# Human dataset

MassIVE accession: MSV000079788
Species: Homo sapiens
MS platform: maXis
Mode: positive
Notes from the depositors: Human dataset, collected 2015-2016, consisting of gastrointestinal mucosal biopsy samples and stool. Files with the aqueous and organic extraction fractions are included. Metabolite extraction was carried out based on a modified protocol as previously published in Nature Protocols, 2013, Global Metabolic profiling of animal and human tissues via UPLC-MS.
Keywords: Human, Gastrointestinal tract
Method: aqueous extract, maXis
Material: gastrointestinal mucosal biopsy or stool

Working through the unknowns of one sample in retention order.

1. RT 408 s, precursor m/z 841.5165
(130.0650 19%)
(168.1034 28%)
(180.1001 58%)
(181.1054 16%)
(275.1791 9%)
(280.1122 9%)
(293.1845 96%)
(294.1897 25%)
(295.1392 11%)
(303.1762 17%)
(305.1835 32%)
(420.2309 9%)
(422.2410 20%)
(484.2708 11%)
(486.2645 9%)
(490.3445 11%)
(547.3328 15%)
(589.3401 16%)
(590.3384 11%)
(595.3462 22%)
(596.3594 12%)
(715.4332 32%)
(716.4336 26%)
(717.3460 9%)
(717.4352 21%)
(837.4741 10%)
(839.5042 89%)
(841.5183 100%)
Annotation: By mass alone: 130.0650 C9H8N+. Commonly read as 130.0650 (indole methylene), though other structures fit.

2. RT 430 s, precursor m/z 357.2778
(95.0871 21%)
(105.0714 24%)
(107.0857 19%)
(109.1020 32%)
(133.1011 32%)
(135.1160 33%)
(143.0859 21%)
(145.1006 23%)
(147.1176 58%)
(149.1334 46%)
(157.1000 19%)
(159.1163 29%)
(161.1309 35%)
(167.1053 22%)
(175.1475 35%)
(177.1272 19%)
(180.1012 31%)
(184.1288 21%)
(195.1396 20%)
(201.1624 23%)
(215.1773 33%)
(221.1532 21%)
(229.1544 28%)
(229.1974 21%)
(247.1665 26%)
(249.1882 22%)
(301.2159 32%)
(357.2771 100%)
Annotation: Composition C24H37O2+; not identified further.

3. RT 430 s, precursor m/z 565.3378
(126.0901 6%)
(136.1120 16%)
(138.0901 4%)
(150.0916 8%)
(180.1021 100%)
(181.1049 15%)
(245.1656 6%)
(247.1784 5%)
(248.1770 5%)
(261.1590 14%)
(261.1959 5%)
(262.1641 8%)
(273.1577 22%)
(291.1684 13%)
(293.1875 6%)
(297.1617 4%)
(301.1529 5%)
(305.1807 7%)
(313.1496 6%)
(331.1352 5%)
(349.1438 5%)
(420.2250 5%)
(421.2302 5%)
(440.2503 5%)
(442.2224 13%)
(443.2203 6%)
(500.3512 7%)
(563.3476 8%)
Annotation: By mass alone: 150.0916 C9H12NO+, 136.1120 C9H14N+.

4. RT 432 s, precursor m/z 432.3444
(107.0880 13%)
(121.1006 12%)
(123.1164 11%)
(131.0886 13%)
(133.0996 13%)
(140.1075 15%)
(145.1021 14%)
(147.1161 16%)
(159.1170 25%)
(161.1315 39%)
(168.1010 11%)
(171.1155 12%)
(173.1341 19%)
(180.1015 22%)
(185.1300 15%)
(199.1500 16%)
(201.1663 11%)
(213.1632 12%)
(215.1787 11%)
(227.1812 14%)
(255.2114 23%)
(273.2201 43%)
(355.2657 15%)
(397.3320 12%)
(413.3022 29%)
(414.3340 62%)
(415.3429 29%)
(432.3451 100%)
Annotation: Best ion formula, uncertain: C27H46NO3+.

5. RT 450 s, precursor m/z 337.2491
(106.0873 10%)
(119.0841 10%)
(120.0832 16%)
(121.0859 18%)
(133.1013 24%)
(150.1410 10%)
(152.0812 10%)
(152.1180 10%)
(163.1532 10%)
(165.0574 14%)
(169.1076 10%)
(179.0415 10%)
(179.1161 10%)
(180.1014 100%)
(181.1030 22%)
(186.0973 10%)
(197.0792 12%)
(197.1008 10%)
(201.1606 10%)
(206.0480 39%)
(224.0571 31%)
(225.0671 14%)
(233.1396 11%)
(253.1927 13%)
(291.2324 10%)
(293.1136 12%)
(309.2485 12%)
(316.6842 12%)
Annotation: By mass alone: 133.1013 C10H13+, 121.0859 C5H13O3+.

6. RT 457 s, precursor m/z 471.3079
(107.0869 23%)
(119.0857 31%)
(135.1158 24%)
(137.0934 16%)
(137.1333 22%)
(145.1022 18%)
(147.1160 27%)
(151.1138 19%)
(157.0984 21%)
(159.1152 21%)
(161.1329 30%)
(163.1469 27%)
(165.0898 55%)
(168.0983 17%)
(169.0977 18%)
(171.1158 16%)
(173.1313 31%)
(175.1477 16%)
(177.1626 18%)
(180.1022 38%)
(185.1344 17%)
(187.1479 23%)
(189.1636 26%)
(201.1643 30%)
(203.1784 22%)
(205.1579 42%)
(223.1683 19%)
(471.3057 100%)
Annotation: By mass alone: 161.1329 C12H17+, 147.1160 C11H15+, 137.1333 C10H17+, 119.0857 C9H11+.

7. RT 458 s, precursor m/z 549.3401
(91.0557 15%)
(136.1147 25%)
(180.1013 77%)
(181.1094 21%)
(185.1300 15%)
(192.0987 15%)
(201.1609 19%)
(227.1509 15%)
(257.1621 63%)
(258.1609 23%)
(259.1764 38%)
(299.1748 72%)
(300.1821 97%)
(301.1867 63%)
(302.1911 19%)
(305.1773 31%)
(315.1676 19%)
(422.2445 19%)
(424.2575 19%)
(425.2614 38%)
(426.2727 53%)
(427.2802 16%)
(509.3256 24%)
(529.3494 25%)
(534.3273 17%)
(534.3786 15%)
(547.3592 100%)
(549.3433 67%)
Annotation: Unknown.

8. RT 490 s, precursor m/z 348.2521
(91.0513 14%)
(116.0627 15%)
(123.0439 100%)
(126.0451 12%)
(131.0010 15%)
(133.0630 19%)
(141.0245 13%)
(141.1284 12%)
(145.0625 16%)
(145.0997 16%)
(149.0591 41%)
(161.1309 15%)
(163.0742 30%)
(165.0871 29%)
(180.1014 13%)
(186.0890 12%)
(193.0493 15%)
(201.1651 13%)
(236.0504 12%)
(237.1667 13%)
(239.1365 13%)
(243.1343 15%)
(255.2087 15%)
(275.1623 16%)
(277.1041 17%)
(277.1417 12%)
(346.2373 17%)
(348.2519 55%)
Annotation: Composition C21H34NO3+; not identified further.

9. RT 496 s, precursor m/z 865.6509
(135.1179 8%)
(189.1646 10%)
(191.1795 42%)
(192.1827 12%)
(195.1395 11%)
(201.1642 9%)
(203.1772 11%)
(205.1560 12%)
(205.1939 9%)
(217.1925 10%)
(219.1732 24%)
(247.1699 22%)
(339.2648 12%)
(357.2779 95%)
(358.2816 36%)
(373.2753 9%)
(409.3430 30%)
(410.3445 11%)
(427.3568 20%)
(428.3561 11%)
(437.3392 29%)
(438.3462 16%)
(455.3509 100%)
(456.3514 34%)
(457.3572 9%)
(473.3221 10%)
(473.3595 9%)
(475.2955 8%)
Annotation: Not annotated.

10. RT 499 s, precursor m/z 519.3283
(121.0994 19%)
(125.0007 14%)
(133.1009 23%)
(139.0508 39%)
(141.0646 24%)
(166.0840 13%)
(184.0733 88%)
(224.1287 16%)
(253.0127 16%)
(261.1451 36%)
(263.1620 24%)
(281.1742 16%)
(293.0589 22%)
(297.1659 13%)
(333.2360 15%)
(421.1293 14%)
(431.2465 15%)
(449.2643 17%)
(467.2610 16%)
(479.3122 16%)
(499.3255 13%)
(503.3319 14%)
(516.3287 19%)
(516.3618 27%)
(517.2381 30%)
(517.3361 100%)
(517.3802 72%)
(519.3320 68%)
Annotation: Precursor loses HF to 499.3255. By mass alone: 133.1009 C10H13+.

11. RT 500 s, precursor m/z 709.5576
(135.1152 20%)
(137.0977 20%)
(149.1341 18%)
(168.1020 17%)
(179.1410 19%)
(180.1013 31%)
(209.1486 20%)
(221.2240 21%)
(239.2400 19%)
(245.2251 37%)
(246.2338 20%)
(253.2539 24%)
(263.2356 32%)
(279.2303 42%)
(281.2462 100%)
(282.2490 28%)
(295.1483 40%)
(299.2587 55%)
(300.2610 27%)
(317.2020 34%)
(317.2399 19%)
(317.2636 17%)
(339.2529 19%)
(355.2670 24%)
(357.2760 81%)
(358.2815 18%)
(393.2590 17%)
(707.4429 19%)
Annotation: Not annotated.

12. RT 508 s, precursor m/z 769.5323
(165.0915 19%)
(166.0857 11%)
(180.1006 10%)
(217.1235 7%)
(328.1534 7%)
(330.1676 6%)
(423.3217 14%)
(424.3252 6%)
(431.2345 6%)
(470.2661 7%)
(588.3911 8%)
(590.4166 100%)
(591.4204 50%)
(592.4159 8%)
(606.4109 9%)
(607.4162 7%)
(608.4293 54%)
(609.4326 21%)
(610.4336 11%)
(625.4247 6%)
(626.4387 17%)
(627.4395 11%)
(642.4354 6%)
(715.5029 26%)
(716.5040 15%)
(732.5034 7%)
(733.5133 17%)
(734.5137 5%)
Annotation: Precursor loses 2 H2O to 733.5133, 3 H2O to 715.5029.

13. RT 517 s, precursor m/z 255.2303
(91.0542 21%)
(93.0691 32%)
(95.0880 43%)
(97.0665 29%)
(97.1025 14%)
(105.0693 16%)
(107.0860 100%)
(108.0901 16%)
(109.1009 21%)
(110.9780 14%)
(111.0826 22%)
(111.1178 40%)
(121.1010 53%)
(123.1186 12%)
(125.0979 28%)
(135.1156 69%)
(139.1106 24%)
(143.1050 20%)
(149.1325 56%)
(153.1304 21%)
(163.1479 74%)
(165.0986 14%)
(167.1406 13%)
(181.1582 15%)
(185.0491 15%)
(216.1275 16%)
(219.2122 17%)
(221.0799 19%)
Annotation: Composition C16H31O2+; not identified further. This scan alone may not settle the call. Some main peaks are unassigned, so the spectrum may be mixed.

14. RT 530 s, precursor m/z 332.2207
(91.0585 11%)
(97.0086 7%)
(109.1071 6%)
(131.0473 10%)
(133.1032 6%)
(135.0439 100%) (C8H7O2+)
(135.1178 6%)
(136.0464 14%)
(144.9919 6%)
(159.0885 6%)
(159.1086 9%)
(161.0601 8%) (C10H9O2+)
(161.1335 8%)
(163.0667 6%)
(178.0920 7%)
(190.1617 6%)
(191.0005 6%)
(201.1271 8%) (C14H17O+)
(206.0107 7%)
(210.1116 8%) (C11H16NO3+)
(215.1820 7%)
(225.1285 7%)
(259.1426 8%)
(285.1877 10%)
(286.1903 7%)
(288.1700 7%)
(317.2675 6%)
(330.2468 7%)
Annotation: Best ion formula, uncertain: C20H30NO3+. Confidence 0.86.

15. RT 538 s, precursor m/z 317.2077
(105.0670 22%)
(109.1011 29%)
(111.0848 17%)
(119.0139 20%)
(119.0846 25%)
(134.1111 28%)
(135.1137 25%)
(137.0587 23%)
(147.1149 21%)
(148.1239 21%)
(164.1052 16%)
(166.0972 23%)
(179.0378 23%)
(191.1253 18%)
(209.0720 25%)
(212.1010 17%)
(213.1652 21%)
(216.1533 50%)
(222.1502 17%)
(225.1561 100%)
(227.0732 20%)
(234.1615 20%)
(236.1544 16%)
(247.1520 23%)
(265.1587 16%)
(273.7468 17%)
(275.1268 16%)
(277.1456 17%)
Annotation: Best ion formula, uncertain: C18H30NaO3+. Another ion of the same compound would help confirm this. Some main peaks are unassigned, so the spectrum may be mixed.

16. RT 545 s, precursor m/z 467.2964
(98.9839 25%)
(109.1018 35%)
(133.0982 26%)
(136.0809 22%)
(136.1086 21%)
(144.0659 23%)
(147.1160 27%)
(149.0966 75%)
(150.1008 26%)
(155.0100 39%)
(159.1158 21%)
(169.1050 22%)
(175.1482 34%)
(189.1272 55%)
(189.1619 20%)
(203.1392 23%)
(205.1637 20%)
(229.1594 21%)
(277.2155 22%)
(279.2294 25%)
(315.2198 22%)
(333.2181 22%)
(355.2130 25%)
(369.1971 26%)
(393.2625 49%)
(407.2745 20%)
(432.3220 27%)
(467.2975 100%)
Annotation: By mass alone: 149.0966 C10H13O+, 147.1160 C11H15+, 144.0659 C6H10NO3+, 109.1018 C8H13+.

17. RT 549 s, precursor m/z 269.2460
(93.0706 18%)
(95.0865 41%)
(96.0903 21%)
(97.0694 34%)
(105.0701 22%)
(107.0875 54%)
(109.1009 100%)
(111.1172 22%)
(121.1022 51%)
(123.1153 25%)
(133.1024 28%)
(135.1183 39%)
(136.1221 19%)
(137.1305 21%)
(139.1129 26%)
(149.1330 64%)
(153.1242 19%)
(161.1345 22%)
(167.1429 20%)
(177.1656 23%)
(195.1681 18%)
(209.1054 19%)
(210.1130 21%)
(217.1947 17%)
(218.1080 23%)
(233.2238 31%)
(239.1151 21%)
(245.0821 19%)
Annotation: Composition C17H33O2+; not identified further. Some main peaks are unassigned, so the spectrum may be mixed.

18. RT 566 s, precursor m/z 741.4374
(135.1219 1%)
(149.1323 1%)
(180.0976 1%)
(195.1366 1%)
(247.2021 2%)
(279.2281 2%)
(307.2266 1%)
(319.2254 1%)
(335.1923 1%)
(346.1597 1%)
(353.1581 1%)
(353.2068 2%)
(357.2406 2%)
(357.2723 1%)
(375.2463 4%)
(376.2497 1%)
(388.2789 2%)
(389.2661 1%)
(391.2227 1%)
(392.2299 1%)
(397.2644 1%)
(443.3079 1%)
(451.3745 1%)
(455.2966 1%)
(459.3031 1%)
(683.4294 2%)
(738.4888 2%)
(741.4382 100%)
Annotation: By mass alone: 149.1323 C11H17+.

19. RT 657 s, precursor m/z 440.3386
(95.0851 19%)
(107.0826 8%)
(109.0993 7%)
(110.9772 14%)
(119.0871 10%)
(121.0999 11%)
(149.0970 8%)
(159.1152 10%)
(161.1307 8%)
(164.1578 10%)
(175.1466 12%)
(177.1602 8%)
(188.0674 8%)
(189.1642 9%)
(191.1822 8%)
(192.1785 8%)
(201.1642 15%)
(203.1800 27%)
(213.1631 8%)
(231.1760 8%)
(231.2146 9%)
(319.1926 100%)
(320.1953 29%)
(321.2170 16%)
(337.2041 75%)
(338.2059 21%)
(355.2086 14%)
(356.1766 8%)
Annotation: By mass alone: 149.0970 C10H13O+, 95.0851 C7H11+.
